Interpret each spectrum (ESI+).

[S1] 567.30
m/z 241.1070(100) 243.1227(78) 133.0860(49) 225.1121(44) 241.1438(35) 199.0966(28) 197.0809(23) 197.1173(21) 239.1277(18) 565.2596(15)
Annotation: Unassigned. Eluted at 5.8 min.

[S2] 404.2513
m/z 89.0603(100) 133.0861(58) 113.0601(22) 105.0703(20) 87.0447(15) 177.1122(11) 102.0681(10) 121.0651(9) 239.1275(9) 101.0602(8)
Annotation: Small ions: 121.0651 C8H9O+, 113.0601 C6H9O2+, 105.0703 C8H9+, 101.0602 C5H9O2+, 89.0603 C4H9O2+, 87.0447 C4H7O2+. Eluted at 5.8 min.

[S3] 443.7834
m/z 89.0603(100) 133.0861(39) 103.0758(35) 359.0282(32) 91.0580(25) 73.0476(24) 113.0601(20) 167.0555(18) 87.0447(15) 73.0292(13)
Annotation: Small ions: 113.0601 C6H9O2+, 103.0758 C5H11O2+, 89.0603 C4H9O2+, 87.0447 C4H7O2+, 73.0292 C3H5O2+. Eluted at 5.8 min.

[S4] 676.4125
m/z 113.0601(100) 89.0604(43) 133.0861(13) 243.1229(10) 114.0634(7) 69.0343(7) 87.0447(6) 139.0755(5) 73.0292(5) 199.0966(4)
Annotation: Small ions: 113.0601 C6H9O2+, 89.0604 C4H9O2+, 87.0447 C4H7O2+, 69.0343 C4H5O+. Eluted at 5.8 min.

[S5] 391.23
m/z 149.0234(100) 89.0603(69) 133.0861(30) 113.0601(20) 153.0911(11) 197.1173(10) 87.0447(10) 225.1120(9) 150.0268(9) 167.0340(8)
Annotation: Small ions: 113.0601 C6H9O2+, 89.0603 C4H9O2+, 87.0447 C4H7O2+. Eluted at 5.8 min.

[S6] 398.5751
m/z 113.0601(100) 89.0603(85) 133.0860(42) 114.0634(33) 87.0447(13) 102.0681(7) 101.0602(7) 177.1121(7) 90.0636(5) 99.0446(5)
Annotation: Small ions: 113.0601 C6H9O2+, 101.0602 C5H9O2+, 89.0603 C4H9O2+, 87.0447 C4H7O2+. Eluted at 5.8 min.

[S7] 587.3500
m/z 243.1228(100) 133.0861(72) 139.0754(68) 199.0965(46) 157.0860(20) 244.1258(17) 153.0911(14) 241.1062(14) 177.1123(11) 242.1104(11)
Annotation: Not annotated. Eluted at 5.8 min.

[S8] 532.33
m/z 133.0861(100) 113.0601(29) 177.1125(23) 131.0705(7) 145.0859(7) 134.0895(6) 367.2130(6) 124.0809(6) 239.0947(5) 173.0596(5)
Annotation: Small ions: 131.0705 C6H11O3+, 113.0601 C6H9O2+. Eluted at 5.8 min.

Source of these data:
Sample origin: Theonella swinhoei
Acquired on: Q Exactive
Preparation in this study: Sponge extracts analysed by LC-MS on a Q Exactive; extraction phases and collision energy settings varied between runs.
Study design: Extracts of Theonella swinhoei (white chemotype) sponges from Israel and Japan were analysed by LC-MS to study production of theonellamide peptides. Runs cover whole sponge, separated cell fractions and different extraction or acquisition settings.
Title: Theonella swinhoei (white chemotype)
Repository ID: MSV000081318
